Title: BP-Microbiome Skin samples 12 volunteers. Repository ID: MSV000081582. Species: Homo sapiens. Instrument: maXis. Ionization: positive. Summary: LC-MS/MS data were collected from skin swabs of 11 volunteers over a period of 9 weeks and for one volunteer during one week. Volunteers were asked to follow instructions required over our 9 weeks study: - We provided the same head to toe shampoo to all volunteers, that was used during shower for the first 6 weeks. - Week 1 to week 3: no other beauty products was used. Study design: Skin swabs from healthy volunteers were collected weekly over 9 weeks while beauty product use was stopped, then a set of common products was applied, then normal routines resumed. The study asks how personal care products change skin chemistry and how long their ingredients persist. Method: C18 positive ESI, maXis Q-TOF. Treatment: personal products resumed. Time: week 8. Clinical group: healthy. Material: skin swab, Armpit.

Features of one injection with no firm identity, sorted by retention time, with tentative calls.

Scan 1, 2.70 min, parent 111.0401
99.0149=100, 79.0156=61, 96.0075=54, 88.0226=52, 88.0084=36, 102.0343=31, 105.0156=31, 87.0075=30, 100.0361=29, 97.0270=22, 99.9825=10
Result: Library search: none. No confident formula.

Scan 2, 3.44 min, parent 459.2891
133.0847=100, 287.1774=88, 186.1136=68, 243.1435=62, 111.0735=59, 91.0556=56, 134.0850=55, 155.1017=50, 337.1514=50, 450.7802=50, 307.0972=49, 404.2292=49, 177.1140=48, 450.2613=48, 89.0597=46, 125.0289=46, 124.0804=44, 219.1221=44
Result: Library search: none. No confident formula. Fragments with one fitting formula: 89.0597 C4H9O2+.

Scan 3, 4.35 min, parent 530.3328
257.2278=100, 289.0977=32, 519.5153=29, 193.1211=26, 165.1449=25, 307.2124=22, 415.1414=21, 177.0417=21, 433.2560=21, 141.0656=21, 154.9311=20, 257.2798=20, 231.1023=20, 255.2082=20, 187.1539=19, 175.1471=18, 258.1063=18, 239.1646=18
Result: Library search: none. No confident formula.

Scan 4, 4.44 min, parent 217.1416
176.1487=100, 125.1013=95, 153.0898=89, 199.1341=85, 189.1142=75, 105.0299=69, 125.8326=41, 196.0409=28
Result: The ion is C11H21O4+. A better scan would help confirm this.

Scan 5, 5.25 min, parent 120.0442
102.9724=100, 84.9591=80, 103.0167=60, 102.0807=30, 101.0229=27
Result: Best ion formula, uncertain: C7H6NO+. Much of the strong signal is not assigned to this ion.

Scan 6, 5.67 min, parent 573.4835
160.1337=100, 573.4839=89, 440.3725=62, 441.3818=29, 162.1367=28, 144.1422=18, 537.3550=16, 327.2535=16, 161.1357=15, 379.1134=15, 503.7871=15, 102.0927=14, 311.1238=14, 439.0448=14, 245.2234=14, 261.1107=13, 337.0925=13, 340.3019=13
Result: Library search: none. Ranked ion formulas (unconfirmed): C32H65N2O6+ (score 0.10, explains 57%).

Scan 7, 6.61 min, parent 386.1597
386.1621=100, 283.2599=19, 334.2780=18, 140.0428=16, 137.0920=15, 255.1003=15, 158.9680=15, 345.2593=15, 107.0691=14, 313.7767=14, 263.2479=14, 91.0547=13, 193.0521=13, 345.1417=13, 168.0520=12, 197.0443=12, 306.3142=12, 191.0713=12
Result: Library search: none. No confident formula. Fragments with one fitting formula: 107.0691 C4H11O3+, 91.0547 C7H7+.

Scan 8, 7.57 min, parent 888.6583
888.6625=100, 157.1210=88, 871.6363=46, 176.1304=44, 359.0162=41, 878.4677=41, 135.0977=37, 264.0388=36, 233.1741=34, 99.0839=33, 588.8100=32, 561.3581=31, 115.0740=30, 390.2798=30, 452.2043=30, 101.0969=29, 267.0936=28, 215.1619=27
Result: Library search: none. No confident formula. Losses from the precursor: NH3 to 871.6363. Fragments with one fitting formula: 101.0969 C6H13O+.
